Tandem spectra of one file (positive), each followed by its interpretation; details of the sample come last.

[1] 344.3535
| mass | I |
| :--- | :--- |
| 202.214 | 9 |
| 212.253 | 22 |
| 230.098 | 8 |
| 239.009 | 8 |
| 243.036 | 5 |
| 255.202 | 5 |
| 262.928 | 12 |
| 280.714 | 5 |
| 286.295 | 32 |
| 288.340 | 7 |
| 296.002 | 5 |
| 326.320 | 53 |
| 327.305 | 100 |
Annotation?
Tentative composition C21H46NO2+. Much of the strong signal is not assigned to this ion. Elutes at 627 s.

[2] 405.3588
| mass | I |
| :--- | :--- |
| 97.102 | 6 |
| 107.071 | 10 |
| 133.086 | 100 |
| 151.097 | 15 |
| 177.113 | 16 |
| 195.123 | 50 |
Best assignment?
C23H49O5+; most likely C23H48O5 as [M+H]+. No structure assigned. Elutes at 627 s.
Structure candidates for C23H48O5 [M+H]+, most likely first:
- 2-[2-[2-(2-pentadecoxyethoxy)ethoxy]ethoxy]ethanol, CCCCCCCCCCCCCCCOCCOCCOCCOCCO, p=30%
- other, p=70%
Peak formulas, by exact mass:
- m/z 195.123 C8H19O5+
- m/z 151.097 C6H15O4+
- m/z 107.071 C4H11O3+
- m/z 97.102 C7H13+

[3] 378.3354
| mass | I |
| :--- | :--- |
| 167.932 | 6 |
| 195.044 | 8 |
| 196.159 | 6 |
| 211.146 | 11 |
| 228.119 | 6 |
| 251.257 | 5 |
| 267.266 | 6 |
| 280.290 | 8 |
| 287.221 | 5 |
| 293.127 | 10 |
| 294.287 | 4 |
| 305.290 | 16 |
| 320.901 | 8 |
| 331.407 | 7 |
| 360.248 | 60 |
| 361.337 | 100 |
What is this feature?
The ion is C22H45NNaO2+. This ion alone may not settle the call. Much of the strong signal is not assigned to this ion. Elutes at 631 s.

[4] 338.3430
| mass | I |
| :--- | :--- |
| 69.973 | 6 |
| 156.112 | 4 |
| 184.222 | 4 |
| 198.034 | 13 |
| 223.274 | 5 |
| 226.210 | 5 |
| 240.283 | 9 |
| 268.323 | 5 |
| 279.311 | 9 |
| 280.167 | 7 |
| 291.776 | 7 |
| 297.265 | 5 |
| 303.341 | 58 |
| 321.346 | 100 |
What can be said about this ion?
Tentative composition C22H44NO+. A better scan would help confirm this. Much of the strong signal is not assigned to this ion. Elutes at 633 s.

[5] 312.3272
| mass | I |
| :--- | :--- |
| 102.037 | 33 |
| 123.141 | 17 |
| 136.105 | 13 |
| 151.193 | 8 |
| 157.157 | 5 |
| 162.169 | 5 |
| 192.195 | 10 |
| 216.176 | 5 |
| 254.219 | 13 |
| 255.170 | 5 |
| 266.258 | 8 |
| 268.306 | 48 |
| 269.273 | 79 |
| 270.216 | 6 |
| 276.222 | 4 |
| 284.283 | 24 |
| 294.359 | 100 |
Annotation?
The ion is C20H42NO+. This ion alone may not settle the call. Much of the strong signal is not assigned to this ion. Elutes at 635 s.

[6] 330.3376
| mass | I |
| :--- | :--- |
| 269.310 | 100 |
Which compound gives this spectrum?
The ion is C20H44NO2+. Elutes at 637 s.

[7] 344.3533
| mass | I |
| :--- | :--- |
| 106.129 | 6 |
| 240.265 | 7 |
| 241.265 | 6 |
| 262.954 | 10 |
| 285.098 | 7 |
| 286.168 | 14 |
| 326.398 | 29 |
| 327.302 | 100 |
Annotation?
Tentative composition C21H46NO2+. Much of the strong signal is not assigned to this ion. Elutes at 638 s.

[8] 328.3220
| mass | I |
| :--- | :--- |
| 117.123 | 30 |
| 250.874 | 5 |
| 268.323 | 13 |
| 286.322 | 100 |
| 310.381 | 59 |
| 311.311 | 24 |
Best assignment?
Tentative composition C20H42NO2+. Elutes at 638 s.

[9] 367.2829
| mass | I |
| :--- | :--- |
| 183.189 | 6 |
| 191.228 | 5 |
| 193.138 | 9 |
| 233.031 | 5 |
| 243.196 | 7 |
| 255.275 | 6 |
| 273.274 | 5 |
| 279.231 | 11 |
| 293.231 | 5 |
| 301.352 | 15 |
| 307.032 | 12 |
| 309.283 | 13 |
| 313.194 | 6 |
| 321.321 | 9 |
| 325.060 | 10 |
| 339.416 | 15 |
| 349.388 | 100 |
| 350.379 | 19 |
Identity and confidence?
The ion is C20H40NaO4+. This ion alone may not settle the call. Much of the strong signal is not assigned to this ion. Elutes at 639 s.

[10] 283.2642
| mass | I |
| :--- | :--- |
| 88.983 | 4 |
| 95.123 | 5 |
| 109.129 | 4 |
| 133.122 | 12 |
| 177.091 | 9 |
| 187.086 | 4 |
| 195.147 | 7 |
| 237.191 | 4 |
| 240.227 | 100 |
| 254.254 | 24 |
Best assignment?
Tentative composition C18H35O2+. Much of the strong signal is not assigned to this ion. Elutes at 640 s.

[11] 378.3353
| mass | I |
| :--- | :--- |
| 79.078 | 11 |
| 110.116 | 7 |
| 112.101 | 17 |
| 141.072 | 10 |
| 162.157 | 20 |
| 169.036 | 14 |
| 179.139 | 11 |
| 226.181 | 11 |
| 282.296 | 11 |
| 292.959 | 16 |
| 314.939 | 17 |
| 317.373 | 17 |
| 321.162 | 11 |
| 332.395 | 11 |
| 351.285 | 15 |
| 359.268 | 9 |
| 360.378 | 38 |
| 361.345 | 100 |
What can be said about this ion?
The ion is C22H45NNaO2+. This ion alone may not settle the call. Much of the strong signal is not assigned to this ion. Elutes at 640 s.

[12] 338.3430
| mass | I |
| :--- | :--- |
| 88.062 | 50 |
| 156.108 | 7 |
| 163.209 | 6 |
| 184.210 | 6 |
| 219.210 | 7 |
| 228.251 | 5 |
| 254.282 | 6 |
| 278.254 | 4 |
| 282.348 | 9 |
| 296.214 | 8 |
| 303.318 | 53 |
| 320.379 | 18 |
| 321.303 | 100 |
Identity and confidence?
Tentative composition C22H44NO+. Much of the strong signal is not assigned to this ion. Elutes at 642 s.

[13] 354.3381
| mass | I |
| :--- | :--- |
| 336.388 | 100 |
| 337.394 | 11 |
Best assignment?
Tentative composition C22H44NO2+. A better scan would help confirm this. Much of the strong signal is not assigned to this ion. Elutes at 643 s.

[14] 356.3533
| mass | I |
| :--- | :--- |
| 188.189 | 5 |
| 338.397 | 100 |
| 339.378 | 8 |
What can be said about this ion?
The ion is C22H46NO2+. Much of the strong signal is not assigned to this ion. Elutes at 644 s.

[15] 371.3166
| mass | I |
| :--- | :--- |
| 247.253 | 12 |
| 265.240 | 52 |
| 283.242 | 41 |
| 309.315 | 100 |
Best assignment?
Tentative composition C22H43O4+. Elutes at 646 s.
Peak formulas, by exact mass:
- m/z 309.315 C21H41O+
- m/z 283.242 C21H31+

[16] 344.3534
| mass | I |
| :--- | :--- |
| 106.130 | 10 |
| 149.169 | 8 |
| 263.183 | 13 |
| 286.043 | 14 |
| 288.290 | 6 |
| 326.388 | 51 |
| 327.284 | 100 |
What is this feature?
Tentative composition C21H46NO2+. Much of the strong signal is not assigned to this ion. Elutes at 648 s.

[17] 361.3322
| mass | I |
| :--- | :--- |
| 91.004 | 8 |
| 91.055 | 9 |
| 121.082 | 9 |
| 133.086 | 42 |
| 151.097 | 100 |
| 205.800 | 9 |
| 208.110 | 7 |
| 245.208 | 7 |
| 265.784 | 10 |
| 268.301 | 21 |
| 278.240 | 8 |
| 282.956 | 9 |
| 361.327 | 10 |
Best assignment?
C21H45O4+; most likely C21H44O4 as [M+H]+. No structure assigned. A better scan would help confirm this. Elutes at 650 s.
Structure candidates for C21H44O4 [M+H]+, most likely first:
- 2-[2-(2-pentadecoxyethoxy)ethoxy]ethanol, CCCCCCCCCCCCCCCOCCOCCOCCO, p=44%
- other, p=56%
Peak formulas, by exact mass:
- m/z 151.097 C6H15O4+
- m/z 91.055 C7H7+

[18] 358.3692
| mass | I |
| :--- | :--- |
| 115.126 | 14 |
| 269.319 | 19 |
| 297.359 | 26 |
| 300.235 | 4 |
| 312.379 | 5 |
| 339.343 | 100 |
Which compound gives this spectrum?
The ion is C22H48NO2+. Elutes at 652 s.

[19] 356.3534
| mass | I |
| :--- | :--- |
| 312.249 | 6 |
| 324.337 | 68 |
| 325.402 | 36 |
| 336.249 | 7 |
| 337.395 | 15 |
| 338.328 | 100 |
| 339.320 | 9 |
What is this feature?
The ion is C22H46NO2+. Much of the strong signal is not assigned to this ion. Elutes at 654 s.

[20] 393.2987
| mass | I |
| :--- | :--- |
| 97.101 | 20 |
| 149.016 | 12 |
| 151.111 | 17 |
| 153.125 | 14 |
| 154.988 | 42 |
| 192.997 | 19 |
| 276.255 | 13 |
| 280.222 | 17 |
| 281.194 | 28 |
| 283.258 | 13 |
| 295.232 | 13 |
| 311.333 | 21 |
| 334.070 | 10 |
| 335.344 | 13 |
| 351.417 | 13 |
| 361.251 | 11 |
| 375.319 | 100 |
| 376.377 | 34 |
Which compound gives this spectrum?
Tentative composition C22H42NaO4+. This ion alone may not settle the call. Much of the strong signal is not assigned to this ion. Elutes at 655 s.

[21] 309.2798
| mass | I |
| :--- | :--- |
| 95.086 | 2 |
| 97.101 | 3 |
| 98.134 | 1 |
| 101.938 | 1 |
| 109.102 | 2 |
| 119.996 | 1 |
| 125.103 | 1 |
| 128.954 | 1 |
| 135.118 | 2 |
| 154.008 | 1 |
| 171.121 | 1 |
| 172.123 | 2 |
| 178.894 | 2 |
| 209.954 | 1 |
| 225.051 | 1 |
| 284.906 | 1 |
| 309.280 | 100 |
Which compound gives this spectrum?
C20H37O2+; most likely C20H36O2 as [M+H]+. No structure assigned. Elutes at 655 s.

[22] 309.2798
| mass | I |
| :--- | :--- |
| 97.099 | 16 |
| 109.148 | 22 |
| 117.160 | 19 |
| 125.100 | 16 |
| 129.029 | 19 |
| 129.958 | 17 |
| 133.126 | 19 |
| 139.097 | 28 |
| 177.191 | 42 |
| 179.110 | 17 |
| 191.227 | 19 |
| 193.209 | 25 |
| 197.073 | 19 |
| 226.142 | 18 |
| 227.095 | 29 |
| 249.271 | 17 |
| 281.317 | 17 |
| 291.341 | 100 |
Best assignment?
Tentative composition C20H37O2+. Much of the strong signal is not assigned to this ion. Elutes at 655 s.

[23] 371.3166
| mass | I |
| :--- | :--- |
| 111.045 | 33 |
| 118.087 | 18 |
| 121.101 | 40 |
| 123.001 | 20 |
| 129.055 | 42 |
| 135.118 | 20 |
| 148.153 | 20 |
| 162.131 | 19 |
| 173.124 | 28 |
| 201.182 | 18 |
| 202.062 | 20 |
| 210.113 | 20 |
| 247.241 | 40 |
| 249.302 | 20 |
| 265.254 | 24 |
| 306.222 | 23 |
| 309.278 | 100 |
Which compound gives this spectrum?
Tentative composition C22H43O4+. Elutes at 655 s.

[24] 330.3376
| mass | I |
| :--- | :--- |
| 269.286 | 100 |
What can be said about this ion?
The ion is C20H44NO2+. Elutes at 657 s.

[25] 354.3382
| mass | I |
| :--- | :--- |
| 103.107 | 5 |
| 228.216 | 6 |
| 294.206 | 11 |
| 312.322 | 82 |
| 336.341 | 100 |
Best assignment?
Tentative composition C22H44NO2+. A better scan would help confirm this. Much of the strong signal is not assigned to this ion. Elutes at 662 s.

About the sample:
Organism: Homo sapiens
MS platform: LTQ Orbitrap Velos
Study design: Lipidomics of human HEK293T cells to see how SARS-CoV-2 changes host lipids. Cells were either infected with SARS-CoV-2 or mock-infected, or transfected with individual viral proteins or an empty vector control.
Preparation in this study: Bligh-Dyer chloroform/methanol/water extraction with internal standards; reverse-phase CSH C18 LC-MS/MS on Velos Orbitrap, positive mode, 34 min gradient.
Material: cells
Strain: HEK293T
Treatment: viral protein S plasmid
Time: 48 h
Data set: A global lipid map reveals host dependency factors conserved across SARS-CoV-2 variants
